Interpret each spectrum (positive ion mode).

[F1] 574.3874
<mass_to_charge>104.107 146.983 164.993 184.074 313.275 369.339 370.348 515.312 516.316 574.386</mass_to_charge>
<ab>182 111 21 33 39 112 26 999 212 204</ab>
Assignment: Likely formula C28H58NO7P ([M+Na]+, ion C28H58NNaO7P+). Likely class: Glycerophospholipids. RT = 499 s.
Peak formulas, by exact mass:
- 574.386 C28H58NNaO7P+ precursor
- 515.312 C25H49NaO7P+
- 369.339 C23H45O3+
- 146.983 C2H5NaO4P+
- 104.107 C5H14NO+

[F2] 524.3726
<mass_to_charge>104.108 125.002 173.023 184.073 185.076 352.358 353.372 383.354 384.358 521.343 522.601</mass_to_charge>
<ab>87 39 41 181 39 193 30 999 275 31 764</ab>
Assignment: Best ion formula, uncertain: C26H55NO7P+. This spectrum alone may not be enough to confirm it. RT = 515 s.
Peak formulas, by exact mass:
- 383.354 C24H47O3+
- 352.358 C23H46NO+
- 184.073 C5H15NO4P+

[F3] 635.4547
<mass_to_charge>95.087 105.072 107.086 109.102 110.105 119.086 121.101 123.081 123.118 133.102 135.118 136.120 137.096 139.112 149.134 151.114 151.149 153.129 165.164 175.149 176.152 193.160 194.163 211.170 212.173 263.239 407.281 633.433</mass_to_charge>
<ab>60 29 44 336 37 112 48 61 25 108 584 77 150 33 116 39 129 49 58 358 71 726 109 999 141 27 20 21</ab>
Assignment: Fragments with one fitting formula: 165.164 C12H21+, 151.149 C11H19+, 135.118 C10H15+, 133.102 C10H13+, 123.081 C8H11O+, 119.086 C9H11+, 109.102 C8H13+, 95.087 C7H11+. RT = 532 s

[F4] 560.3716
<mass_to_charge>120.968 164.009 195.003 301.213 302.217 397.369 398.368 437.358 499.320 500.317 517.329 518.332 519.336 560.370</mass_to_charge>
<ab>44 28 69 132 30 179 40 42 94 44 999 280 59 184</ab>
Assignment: Probably LPE 22:0, C27H56NO7P, as [M+Na]+. RT = 534 s.
Peak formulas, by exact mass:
- 560.370 C27H56NNaO7P+ precursor
- 517.329 C25H51NaO7P+
- 499.320 C25H49NaO6P+
- 397.369 C25H49O3+
- 195.003 C3H9NaO6P+

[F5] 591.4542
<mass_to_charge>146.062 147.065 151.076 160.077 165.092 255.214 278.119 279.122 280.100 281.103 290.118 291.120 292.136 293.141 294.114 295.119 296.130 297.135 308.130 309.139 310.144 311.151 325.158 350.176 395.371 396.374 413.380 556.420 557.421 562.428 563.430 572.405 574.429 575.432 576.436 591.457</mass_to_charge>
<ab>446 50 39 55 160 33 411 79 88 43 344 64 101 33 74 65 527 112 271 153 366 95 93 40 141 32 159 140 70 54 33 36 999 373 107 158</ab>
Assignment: Losses from the precursor: NH3 to 574.429, H2O + NH3 to 556.420. RT = 540 s

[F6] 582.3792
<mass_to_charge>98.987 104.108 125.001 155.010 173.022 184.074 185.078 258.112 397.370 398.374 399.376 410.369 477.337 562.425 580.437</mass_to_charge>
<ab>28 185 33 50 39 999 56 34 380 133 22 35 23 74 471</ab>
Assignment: A weak lead: LPS 22:0, C28H56NO9P, [M+H]+. RT = 541 s.
Peak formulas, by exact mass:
- 397.370 C25H49O3+
- 184.074 C5H15NO4P+
- 155.010 C3H8O5P+
- 104.108 C5H14NO+

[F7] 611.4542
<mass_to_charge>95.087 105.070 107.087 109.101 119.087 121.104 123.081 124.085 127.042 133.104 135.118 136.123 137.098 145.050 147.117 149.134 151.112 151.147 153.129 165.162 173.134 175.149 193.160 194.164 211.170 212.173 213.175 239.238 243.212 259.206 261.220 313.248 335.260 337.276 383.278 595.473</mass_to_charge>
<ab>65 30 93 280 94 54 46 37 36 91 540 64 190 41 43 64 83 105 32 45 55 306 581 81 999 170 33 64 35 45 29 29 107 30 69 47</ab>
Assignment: Fragments with one fitting formula: 173.134 C13H17+, 151.112 C10H15O+, 135.118 C10H15+, 119.087 C9H11+, 109.101 C8H13+, 107.087 C8H11+. RT = 552 s

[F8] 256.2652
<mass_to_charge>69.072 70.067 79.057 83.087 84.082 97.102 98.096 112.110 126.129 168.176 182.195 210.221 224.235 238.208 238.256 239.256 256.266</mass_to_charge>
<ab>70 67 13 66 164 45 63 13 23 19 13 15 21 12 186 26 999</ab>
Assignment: Likely formula C16H33NO ([M+H]+, ion C16H34NO+). A better scan would help confirm this. RT = 556 s.
Peak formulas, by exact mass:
- 256.266 C16H34NO+ precursor
- 168.176 C11H22N+
- 126.129 C8H16N+
- 98.096 C6H12N+
- 97.102 C7H13+
- 84.082 C5H10N+
- 83.087 C6H11+

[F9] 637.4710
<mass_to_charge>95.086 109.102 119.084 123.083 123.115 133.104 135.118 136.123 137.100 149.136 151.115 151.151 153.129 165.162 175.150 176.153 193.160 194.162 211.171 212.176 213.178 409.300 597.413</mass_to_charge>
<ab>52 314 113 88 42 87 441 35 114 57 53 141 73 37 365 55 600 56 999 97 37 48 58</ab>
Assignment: Fragments with one fitting formula: 109.102 C8H13+, 95.086 C7H11+. RT = 557 s

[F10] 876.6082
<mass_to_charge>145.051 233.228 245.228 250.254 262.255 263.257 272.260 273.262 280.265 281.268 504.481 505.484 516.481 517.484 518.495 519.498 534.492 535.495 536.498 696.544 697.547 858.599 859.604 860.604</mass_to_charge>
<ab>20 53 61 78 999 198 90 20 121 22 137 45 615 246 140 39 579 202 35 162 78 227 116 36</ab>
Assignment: A weak lead: Hex2Cer 34:2;O3, C46H85NO14, [M+H]+. RT = 566 s.
Peak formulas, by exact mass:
- 859.604 C46H85NO13+•
- 858.599 C46H84NO13+
- 696.544 C40H74NO8+
- 534.492 C34H64NO3+
- 518.495 C34H64NO2+
- 516.481 C34H62NO2+
- 504.481 C33H62NO2+
- 280.265 C18H34NO+
- 272.260 C16H34NO2+
- 262.255 C18H32N+
- 250.254 C17H32N+
- 245.228 C18H29+
- 233.228 C17H29+

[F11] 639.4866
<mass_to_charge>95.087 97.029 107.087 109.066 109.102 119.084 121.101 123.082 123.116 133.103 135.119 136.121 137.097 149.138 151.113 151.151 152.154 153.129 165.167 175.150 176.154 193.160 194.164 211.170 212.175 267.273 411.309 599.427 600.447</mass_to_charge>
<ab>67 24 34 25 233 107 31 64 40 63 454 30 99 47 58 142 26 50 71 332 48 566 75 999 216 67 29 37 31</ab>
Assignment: Fragments with one fitting formula: 153.129 C10H17O+, 123.082 C8H11O+. RT = 585 s

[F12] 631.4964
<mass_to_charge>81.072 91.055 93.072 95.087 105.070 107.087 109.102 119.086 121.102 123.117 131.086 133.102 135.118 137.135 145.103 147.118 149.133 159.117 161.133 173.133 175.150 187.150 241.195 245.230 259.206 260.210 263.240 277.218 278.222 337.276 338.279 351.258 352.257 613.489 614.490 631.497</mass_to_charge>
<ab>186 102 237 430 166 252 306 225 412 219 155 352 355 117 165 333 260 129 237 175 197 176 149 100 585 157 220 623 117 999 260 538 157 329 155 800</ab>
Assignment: Best ion formula, uncertain: C39H67O6+. Another ion of the same compound would help confirm this. RT = 591 s.
Peak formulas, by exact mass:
- 631.497 C39H67O6+ precursor
- 337.276 C21H37O3+
- 277.218 C18H29O2+
- 259.206 C18H27O+
- 241.195 C18H25+
- 173.133 C13H17+
- 161.133 C12H17+
- 159.117 C12H15+
- 149.133 C11H17+
- 147.118 C11H15+
- 135.118 C10H15+
- 133.102 C10H13+
- 131.086 C10H11+
- 123.117 C9H15+
- 121.102 C9H13+
- 119.086 C9H11+
- 109.102 C8H13+
- 107.087 C8H11+
- 105.070 C8H9+
- 95.087 C7H11+
- 91.055 C7H7+

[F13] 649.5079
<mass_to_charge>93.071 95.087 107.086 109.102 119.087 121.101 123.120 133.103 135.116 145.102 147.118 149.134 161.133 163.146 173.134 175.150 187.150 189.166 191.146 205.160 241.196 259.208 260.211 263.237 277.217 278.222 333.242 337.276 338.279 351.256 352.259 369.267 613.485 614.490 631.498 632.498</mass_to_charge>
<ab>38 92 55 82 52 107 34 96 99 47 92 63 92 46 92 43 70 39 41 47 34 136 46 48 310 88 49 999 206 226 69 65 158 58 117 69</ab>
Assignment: Best ion formula, uncertain: C39H69O7+. RT = 591 s.
Peak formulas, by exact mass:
- 631.498 C39H67O6+
- 613.485 C39H65O5+
- 337.276 C21H37O3+
- 333.242 C21H33O3+
- 277.217 C18H29O2+
- 263.237 C18H31O+
- 259.208 C18H27O+
- 205.160 C14H21O+
- 173.134 C13H17+
- 161.133 C12H17+
- 147.118 C11H15+
- 145.102 C11H13+
- 121.101 C9H13+
- 119.087 C9H11+
- 109.102 C8H13+
- 107.086 C8H11+

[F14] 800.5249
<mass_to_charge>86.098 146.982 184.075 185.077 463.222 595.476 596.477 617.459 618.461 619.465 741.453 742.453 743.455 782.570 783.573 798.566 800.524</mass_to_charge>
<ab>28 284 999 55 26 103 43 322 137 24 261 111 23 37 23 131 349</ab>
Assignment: The ion is C44H76NNaO8P+. A better scan would help confirm this. RT = 595 s.
Peak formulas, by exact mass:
- 800.524 C44H76NNaO8P+ precursor
- 595.476 C39H63O4+
- 146.982 C2H5NaO4P+

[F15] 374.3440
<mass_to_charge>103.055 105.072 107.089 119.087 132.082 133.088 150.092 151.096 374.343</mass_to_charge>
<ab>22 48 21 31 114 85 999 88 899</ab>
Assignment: Best ion formula, uncertain: C25H44NO+. RT = 598 s.
Peak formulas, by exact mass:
- 374.343 C25H44NO+ precursor
- 150.092 C9H12NO+
- 132.082 C9H10N+

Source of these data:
Source given for the study: food metagenome
Instrument: maXis
Food category: food_source_plant
Setting: solid material, frozen
Extract: ethanol-water (19:1)
Material: Walnuts
Method: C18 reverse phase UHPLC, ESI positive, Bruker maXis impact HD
Study: GFOP - Food - Beverage - Data set 1
Keywords: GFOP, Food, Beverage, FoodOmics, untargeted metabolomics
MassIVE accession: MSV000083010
